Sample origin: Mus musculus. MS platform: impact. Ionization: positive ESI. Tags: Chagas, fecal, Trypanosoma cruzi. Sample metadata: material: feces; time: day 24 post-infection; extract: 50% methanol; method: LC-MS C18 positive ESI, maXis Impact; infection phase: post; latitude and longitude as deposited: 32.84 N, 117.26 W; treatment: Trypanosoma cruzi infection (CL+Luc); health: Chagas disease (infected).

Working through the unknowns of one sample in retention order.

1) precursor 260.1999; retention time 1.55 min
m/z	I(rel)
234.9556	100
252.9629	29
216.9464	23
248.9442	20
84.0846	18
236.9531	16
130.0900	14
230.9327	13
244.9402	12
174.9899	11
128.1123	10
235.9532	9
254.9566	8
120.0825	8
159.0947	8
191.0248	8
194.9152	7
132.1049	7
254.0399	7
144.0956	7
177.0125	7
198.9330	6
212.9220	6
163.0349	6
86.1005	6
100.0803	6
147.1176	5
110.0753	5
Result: No confident formula. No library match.

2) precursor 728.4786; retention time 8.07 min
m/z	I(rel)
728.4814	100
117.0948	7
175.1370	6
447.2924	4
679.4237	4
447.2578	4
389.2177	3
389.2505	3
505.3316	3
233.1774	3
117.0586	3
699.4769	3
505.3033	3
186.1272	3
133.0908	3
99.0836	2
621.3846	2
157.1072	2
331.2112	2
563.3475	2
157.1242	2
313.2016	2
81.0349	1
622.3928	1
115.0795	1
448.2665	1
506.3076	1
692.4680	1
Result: No confident formula. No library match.

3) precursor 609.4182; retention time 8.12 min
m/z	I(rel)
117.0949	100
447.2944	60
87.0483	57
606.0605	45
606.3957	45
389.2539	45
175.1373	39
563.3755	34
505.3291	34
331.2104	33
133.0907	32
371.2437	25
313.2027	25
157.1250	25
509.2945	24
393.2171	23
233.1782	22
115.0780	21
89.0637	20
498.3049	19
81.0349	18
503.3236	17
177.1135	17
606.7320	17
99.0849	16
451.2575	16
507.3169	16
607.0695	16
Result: Neutral losses: C2H6O to 563.3755. No confident formula. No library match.

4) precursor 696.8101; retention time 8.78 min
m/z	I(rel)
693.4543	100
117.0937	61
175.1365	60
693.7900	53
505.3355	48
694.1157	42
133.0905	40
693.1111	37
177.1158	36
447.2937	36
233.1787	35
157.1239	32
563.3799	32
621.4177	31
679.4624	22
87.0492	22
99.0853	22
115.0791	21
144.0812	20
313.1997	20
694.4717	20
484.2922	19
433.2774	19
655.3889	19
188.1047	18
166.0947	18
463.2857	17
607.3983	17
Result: No confident formula. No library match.

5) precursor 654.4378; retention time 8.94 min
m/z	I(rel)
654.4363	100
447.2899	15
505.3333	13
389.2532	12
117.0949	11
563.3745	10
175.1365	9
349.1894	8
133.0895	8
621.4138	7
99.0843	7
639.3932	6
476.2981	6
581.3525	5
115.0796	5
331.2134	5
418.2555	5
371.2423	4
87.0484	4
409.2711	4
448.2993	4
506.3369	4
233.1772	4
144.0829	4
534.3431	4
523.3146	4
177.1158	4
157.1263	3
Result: Neutral losses: C3H9NO2 to 563.3745. No confident formula. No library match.
